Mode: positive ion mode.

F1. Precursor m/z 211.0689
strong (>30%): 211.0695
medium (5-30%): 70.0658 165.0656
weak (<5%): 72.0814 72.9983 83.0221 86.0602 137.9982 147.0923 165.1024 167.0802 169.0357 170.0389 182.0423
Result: Composition C7H12N2NaO4+; not identified further. This ion alone may not settle the call. tR 29 s.

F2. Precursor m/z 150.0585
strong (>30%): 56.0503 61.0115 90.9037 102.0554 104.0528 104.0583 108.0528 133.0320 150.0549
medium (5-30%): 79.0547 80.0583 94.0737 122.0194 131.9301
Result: [M+H]+ of C5H11NO2S, probably Methionine, CSCCC(N)C(=O)O. tR 29 s.

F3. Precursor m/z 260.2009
strong (>30%): 58.0659 [C3H8N+ dimethyliminium]
medium (5-30%): 121.0650 [C8H9O+] 147.0805 [C10H11O+] 215.1428 [C15H19O+ (loss of C2H7N)] 260.2014 [C17H26NO+ precursor]
weak (<5%): 159.0803 173.0959
Result: [M+H-H2O]+ of C17H27NO2, probably Venlafaxine, COc1ccc(C(CN(C)C)C2(O)CCCCC2)cc1. Confidence 0.78. tR 203 s.
Candidates for C17H27NO2 [M+H-H2O]+, with the chance of each: Venlafaxine, COc1ccc(C(CN(C)C)C2(O)CCCCC2)cc1 78% | COc1cccc(C2(O)CCC(C)CC2CN(C)C)c1 7% | something else 15%

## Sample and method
Species: Homo sapiens
Acquired on: Q Exactive
Study design: Human plasma and cerebrospinal fluid were profiled by untargeted LC-MS/MS to study metabolic differences linked to Alzheimer's disease. Samples come from subjects classed as healthy or chronic illness, with CSF and plasma from many of the same people.
Method: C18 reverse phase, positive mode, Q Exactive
Material: blood plasma
Clinical group: healthy
Extract: methanol-water (4:1)
Data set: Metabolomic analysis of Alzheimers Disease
